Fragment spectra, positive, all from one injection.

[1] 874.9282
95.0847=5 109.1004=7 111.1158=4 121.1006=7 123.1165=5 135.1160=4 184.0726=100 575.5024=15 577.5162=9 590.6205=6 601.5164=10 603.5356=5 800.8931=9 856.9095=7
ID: By mass alone: 123.1165 C9H15+, 121.1006 C9H13+, 109.1004 C8H13+. No formula scored well. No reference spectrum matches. Elutes at 73.7 min.

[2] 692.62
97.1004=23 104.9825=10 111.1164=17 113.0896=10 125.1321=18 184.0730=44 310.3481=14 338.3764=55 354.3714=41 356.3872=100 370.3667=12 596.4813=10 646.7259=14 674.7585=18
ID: By mass alone: 125.1321 C9H17+, 111.1164 C8H15+, 97.1004 C7H13+. No formula scored well. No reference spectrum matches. Elutes at 73.0 min.

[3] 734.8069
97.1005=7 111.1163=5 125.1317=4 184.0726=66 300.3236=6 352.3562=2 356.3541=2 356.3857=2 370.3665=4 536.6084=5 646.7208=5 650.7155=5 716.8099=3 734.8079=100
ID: By mass alone: 125.1317 C9H17+, 111.1163 C8H15+, 97.1005 C7H13+. No formula scored well. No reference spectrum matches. Elutes at 72.8 min.

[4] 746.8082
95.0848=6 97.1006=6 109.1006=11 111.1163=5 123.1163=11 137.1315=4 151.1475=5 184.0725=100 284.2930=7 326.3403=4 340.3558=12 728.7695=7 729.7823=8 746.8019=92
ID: By mass alone: 151.1475 C11H19+, 123.1163 C9H15+, 111.1163 C8H15+, 109.1006 C8H13+, 97.1006 C7H13+, 95.0848 C7H11+. No formula scored well. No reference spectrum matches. Elutes at 73.5 min.

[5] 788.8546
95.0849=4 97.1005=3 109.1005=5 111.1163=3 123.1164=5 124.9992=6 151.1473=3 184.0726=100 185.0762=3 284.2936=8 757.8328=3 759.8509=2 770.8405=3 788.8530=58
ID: By mass alone: 123.1164 C9H15+, 109.1005 C8H13+. No formula scored well. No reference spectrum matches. Elutes at 74.1 min.

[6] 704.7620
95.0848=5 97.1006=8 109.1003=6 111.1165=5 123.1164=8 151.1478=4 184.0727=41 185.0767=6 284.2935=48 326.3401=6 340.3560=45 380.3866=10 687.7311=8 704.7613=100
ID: By mass alone: 151.1478 C11H19+, 123.1164 C9H15+, 111.1165 C8H15+, 109.1003 C8H13+, 97.1006 C7H13+, 95.0848 C7H11+. No formula scored well. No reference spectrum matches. Elutes at 72.7 min.

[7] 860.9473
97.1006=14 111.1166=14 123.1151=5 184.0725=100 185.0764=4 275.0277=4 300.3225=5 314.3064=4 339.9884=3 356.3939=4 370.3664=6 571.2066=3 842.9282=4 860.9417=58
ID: By mass alone: 111.1166 C8H15+, 97.1006 C7H13+. No formula scored well. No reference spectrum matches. Elutes at 74.7 min.

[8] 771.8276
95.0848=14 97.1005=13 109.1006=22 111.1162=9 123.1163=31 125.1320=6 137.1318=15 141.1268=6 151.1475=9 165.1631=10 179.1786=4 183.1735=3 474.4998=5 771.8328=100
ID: By mass alone: 165.1631 C12H21+, 151.1475 C11H19+, 137.1318 C10H17+, 125.1320 C9H17+, 123.1163 C9H15+, 111.1162 C8H15+, 109.1006 C8H13+, 97.1005 C7H13+, 95.0848 C7H11+. No formula scored well. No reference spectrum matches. Elutes at 74.2 min.

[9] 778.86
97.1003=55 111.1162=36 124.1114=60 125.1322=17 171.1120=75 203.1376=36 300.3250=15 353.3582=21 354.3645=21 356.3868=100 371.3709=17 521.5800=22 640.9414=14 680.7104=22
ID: By mass alone: 125.1322 C9H17+, 124.1114 C8H14N+, 111.1162 C8H15+, 97.1003 C7H13+. No formula scored well. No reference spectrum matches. Elutes at 73.7 min.

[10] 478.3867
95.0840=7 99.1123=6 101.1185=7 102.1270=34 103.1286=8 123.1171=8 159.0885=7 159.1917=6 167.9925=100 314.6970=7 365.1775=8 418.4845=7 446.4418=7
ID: By mass alone: 123.1171 C9H15+, 102.1270 C6H16N+. No formula scored well. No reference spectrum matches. Elutes at 74.2 min.

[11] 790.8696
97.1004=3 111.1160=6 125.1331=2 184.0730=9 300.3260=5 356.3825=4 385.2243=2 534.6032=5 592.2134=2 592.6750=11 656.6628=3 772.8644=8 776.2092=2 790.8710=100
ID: By mass alone: 111.1160 C8H15+, 97.1004 C7H13+. No formula scored well. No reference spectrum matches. Elutes at 74.7 min.

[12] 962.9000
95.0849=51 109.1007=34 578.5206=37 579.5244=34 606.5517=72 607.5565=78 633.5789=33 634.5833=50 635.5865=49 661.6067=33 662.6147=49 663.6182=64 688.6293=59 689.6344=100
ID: The ion is C61H118NO6+. Likely class: Glycerolipids. What was isolated is the M+2 isotope of that ion. Estimated probability 0.92. Elutes at 73.9 min.

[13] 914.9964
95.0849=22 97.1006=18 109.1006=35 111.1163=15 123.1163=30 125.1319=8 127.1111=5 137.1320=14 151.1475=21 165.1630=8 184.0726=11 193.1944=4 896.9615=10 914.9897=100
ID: By mass alone: 165.1630 C12H21+, 151.1475 C11H19+, 137.1320 C10H17+, 125.1319 C9H17+, 123.1163 C9H15+, 111.1163 C8H15+, 109.1006 C8H13+, 97.1006 C7H13+, 95.0849 C7H11+. No formula scored well. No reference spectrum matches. Elutes at 75.2 min.

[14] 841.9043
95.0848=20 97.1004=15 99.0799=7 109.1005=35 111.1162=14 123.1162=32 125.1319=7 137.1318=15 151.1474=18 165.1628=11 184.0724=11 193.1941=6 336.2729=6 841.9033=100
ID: By mass alone: 165.1628 C12H21+, 151.1474 C11H19+, 137.1318 C10H17+, 125.1319 C9H17+, 123.1162 C9H15+, 111.1162 C8H15+, 109.1005 C8H13+, 97.1004 C7H13+, 95.0848 C7H11+. No formula scored well. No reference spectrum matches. Elutes at 75.1 min.

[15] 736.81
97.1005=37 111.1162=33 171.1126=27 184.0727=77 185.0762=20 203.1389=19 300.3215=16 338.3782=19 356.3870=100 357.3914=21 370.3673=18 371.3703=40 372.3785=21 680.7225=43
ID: By mass alone: 111.1162 C8H15+, 97.1005 C7H13+. No formula scored well. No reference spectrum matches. Elutes at 73.1 min.

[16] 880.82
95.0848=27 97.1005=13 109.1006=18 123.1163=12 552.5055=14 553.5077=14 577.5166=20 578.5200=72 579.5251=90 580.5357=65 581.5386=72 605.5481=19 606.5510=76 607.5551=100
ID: By mass alone: 123.1163 C9H15+, 109.1006 C8H13+, 97.1005 C7H13+, 95.0848 C7H11+. No formula scored well. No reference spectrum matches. Elutes at 72.8 min.

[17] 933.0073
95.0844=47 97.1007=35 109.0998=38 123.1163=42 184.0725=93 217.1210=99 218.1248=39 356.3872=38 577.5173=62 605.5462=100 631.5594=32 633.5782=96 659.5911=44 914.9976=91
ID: By mass alone: 123.1163 C9H15+, 109.0998 C8H13+, 97.1007 C7H13+, 95.0844 C7H11+. No formula scored well. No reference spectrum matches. Elutes at 74.3 min.

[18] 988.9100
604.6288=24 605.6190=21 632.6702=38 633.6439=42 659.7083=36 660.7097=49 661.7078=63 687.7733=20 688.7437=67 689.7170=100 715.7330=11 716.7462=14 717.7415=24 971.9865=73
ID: Ion formula probably C63H120NO6+. What was isolated is the M+2 isotope of that ion. Estimated probability 0.81. Elutes at 73.9 min.

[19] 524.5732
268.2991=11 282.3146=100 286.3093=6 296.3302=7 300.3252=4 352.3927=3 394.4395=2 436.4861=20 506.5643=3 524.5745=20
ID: No formula scored well. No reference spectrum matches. Elutes at 72.8 min.

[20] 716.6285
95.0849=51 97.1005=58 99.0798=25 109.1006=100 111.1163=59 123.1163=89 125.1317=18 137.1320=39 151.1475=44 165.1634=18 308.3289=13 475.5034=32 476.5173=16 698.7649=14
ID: By mass alone: 165.1634 C12H21+, 151.1475 C11H19+, 137.1320 C10H17+, 125.1317 C9H17+, 123.1163 C9H15+, 111.1163 C8H15+, 109.1006 C8H13+, 97.1005 C7H13+, 95.0849 C7H11+. No formula scored well. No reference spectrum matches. Elutes at 73.0 min.

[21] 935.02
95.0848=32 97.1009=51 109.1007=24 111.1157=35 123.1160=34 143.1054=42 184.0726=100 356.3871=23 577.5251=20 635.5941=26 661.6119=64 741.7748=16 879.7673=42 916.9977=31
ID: By mass alone: 123.1160 C9H15+, 111.1157 C8H15+, 109.1007 C8H13+, 97.1009 C7H13+, 95.0848 C7H11+. No formula scored well. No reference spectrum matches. Elutes at 74.5 min.

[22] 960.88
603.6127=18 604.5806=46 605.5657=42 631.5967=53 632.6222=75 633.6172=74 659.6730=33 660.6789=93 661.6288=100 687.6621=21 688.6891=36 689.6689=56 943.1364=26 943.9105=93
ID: Ion formula probably C61H116NO6+. What was isolated is the M+2 isotope of that ion. Elutes at 73.4 min.

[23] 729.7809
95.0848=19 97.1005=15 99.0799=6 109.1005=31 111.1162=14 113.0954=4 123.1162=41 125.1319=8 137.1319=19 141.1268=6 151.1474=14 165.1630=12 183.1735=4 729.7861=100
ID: By mass alone: 165.1630 C12H21+, 151.1474 C11H19+, 137.1319 C10H17+, 125.1319 C9H17+, 123.1162 C9H15+, 111.1162 C8H15+, 109.1005 C8H13+, 97.1005 C7H13+, 95.0848 C7H11+. No formula scored well. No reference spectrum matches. Elutes at 73.5 min.

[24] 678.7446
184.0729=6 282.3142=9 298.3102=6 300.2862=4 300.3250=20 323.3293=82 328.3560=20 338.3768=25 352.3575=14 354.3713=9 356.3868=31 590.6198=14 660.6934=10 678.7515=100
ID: No formula scored well. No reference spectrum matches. Elutes at 72.7 min.

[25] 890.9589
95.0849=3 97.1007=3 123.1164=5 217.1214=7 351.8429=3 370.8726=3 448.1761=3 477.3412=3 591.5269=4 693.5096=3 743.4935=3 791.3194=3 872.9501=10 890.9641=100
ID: By mass alone: 123.1164 C9H15+, 97.1007 C7H13+, 95.0849 C7H11+. No formula scored well. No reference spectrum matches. Elutes at 73.8 min.

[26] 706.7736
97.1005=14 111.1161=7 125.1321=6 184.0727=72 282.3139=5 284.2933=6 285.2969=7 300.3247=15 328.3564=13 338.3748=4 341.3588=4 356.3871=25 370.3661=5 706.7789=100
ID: By mass alone: 125.1321 C9H17+, 111.1161 C8H15+, 97.1005 C7H13+. No formula scored well. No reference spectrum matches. Elutes at 72.6 min.

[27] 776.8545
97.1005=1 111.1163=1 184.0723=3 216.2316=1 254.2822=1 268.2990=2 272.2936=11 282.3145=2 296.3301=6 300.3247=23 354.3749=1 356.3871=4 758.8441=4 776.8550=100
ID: By mass alone: 111.1163 C8H15+, 97.1005 C7H13+. No formula scored well. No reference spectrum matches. Elutes at 74.5 min.

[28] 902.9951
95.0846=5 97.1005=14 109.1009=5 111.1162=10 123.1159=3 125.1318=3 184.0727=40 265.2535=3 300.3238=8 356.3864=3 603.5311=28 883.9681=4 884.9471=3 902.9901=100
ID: By mass alone: 125.1318 C9H17+, 123.1159 C9H15+, 111.1162 C8H15+, 109.1009 C8H13+, 97.1005 C7H13+, 95.0846 C7H11+. No formula scored well. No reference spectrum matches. Elutes at 75.2 min.

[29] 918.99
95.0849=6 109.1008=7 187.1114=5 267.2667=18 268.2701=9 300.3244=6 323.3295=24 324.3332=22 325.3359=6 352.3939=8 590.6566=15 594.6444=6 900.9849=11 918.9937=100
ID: By mass alone: 109.1008 C8H13+, 95.0849 C7H11+. No formula scored well. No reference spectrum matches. Elutes at 74.6 min.

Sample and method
Organism or sample type: Homo sapiens
MS platform: LTQ Orbitrap Velos
Study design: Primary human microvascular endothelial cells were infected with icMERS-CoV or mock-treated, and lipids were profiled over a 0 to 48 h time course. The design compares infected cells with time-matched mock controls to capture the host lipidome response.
Extract: MPLEx chloroform phase (lipids)
Treatment: icMERS-CoV infection
Method: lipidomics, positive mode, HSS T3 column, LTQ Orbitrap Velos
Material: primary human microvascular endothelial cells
Time: 0 h
Project: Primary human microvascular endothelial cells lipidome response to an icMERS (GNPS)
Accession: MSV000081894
